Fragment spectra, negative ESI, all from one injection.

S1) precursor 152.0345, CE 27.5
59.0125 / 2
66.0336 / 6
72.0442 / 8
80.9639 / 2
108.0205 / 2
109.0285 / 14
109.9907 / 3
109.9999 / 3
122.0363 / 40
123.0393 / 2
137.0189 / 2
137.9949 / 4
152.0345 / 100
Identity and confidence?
Neutral losses: HNCO to 109.0285, C3H2O3 to 66.0336. Fragments with one fitting formula: 122.0363 C5H4N3O-, 108.0205 C4H2N3O-.

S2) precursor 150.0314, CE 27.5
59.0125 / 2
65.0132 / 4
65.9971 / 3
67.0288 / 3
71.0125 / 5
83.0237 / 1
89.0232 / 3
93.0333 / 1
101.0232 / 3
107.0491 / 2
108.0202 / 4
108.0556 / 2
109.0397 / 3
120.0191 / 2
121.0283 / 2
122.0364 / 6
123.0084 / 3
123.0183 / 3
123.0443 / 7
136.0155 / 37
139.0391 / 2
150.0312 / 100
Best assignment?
Likely formula C6H5N3O2 ([M-H]-, ion C6H4N3O2-).
Peak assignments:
- m/z 108.0202 C4H2N3O-
- m/z 122.0364 C5H4N3O-
- m/z 150.0312 C6H4N3O2- precursor

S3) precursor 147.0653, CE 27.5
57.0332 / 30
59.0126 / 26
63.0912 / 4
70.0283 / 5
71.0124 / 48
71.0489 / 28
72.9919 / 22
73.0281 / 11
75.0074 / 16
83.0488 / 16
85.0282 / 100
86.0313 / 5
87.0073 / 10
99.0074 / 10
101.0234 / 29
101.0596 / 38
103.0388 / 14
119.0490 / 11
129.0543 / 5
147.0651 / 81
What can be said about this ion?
Neutral losses: CH2O2 to 101.0596, C2H6O to 101.0234, CH2O2 + H2O to 83.0488.

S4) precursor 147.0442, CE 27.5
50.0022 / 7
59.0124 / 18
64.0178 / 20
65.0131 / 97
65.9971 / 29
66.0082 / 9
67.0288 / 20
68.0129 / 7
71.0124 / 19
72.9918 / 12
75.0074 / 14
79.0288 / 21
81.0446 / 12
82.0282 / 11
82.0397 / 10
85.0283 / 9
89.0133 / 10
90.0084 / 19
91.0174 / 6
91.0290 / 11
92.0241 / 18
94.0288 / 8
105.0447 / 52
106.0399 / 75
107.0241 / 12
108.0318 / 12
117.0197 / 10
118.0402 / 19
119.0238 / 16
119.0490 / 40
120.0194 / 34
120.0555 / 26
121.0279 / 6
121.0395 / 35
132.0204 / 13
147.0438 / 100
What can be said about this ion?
Neutral losses: CO to 119.0490.

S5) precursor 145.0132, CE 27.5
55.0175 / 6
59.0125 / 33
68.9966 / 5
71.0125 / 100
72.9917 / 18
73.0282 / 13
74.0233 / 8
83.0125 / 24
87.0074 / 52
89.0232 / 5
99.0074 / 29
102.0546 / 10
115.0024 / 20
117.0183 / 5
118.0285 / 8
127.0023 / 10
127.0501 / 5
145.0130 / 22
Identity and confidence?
Neutral losses: CH2O to 115.0024, CH2O2 to 99.0074, C2H2O3 to 71.0125, C3H2O3 to 59.0125.

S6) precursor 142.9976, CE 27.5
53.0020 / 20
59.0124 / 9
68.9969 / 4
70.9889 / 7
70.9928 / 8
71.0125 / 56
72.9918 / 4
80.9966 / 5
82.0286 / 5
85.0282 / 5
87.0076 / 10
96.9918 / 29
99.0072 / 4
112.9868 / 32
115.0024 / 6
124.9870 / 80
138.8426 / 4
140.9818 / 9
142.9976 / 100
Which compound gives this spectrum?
Neutral losses: H2O to 124.9870, CH2O to 112.9868, CH2O2 to 96.9918.

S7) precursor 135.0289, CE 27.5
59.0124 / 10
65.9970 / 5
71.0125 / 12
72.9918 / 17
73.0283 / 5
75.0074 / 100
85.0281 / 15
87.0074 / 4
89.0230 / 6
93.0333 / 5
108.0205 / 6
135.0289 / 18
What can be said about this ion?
Neutral losses: C2H4O2 to 75.0074, CH2O2 + H2O to 71.0125.

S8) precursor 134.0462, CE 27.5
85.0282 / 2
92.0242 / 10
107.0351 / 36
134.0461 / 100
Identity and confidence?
Tentative formulas, best first: C4H8NO4- 0.10. Neutral losses: HCN to 107.0351. Fragments with one fitting formula: 107.0351 C3H7O4-.

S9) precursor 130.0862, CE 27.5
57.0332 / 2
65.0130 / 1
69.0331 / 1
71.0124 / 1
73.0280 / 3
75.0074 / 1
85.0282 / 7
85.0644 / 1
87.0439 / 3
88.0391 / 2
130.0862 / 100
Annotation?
Neutral losses: C3H6 to 88.0391, CH3NO to 85.0644, C2H7N to 85.0282, C3H9N to 71.0124.

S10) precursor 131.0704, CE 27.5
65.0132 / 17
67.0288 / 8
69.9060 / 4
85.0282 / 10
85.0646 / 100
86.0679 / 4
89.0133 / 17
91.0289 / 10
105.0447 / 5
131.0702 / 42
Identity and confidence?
Neutral losses: CH2O2 to 85.0646, C2H6O to 85.0282.

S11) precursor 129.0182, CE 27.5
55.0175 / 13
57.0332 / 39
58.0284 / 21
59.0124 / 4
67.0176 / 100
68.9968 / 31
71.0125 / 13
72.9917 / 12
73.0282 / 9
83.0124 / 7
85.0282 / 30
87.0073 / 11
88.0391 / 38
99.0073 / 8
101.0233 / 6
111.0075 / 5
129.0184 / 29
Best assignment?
Neutral losses: C2H2O to 87.0073, CO2 to 85.0282, C2H4O2 to 68.9968, C2H2O3 to 55.0175.

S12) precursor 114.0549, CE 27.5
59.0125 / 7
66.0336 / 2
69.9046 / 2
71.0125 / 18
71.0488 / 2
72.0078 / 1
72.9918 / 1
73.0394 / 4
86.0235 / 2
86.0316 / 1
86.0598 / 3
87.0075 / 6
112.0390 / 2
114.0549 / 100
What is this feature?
Neutral losses: CO to 86.0598, C2H4 to 86.0235, HNCO to 71.0488.

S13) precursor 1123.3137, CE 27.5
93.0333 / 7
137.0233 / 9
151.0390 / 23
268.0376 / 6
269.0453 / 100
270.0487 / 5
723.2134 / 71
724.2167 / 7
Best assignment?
Tentative composition C50H59O29-.
Peak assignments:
- m/z 269.0453 C15H9O5-
- m/z 723.2134 C33H39O18-

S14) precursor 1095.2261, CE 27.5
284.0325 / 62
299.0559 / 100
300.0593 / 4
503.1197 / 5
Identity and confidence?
Tentative composition C50H47O28-.
Peak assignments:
- m/z 284.0325 C15H8O6-•
- m/z 299.0559 C16H11O6-
- m/z 503.1197 C24H23O12-

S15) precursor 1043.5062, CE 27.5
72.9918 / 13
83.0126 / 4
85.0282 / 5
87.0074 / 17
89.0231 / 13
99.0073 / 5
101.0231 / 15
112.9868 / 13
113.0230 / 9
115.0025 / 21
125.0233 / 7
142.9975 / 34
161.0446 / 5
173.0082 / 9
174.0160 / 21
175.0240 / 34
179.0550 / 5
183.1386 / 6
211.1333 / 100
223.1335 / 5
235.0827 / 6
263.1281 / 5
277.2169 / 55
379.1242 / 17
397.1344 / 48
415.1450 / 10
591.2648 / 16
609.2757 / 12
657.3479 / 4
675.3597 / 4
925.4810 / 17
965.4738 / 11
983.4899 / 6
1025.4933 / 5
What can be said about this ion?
Tentative composition C51H79O22-.
Peak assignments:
- m/z 175.0240 C6H7O6-
- m/z 183.1386 C11H19O2-
- m/z 211.1333 C12H19O3-
- m/z 223.1335 C13H19O3-
- m/z 235.0827 C9H15O7-
- m/z 277.2169 C18H29O2-
- m/z 379.1242 C15H23O11-
- m/z 397.1344 C15H25O12-
- m/z 415.1450 C15H27O13-
- m/z 591.2648 C27H43O14-
- m/z 609.2757 C27H45O15-
- m/z 657.3479 C33H53O13-
- m/z 675.3597 C33H55O14-
- m/z 925.4810 C47H73O18-
- m/z 965.4738 C49H73O19-

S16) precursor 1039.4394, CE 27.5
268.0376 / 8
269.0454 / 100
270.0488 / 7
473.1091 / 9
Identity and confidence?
Likely formula C50H72O23 ([M-H]-, ion C50H71O23-).
Peak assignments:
- m/z 269.0454 C15H9O5-
- m/z 473.1091 C23H21O11-
Structure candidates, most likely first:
- Demycarosyl-3D-digitoxosyl-mithramycin, COC(C(O)C(C)=O)C1Cc2cc3cc(OC4CC(OC5CC(O)C(O)C(C)O5)C(O)C(C)O4)c(C)c(O)c3c(O)c2C(=O)C1OC1CC(OC2CC(OC3CC(O)C(O)C(C)O3)C(O)C(C)O2)C(O)C(C)O1 as [M-H]- (0.34)
- COC(=O)C(OC)C1Cc2cc3cc(OC4CC(OC5CC(O)C(O)C(C)O5)C(O)C(C)O4)c(C)c(O)c3c(O)c2C(=O)C1OC1CC(OC2CC(OC3CC(C)(O)C(O)C(C)O3)C(O)C(C)O2)C(O)C(C)O1 as [M-H]- (0.10)
- COC(C(O)C(C)=O)C1Cc2cc3cc(OC4CC(OC5CC(O)C(O)C(C)O5)C(O)C(C)O4)cc(O)c3c(O)c2C(=O)C1OC1CC(OC2CC(OC3CC(C)(O)C(O)C(C)O3)C(O)C(C)O2)C(O)C(C)O1 as [M-H]- (0.08)
- COC(C(O)C(C)=O)C1Cc2cc3cc(OC4CC(OC5CC(O)C(O)C(C)O5)C(O)C(C)O4)cc(O)c3c(O)c2C(=O)C1OC1CC(OC2CC(O)C(OC3CC(C)(O)C(O)C(C)O3)C(C)O2)C(O)C(C)O1 as [M-H]- (0.05)
- CCCCCCCCCCCCCCCC(=O)OCC1OC(OC2C(OC3C(Oc4cc(O)c5c(=O)cc(-c6ccc(O)cc6)oc5c4)OC(CO)C(O)C3O)OC(CO)C(O)C2O)C(O)C(O)C1O as [M+HCOO]- (in silico) (0.03)
- not listed (0.40)

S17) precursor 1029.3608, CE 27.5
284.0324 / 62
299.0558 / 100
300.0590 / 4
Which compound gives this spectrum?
Tentative composition C50H61O23-.
Peak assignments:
- m/z 284.0324 C15H8O6-•
- m/z 299.0558 C16H11O6-

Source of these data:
Organism listed for the study: Wisteria sinensis
Mass spectrometer: Q Exactive
Study: Reference metabolome of Wisteria sinensis, several tissues, redundant spectra removed
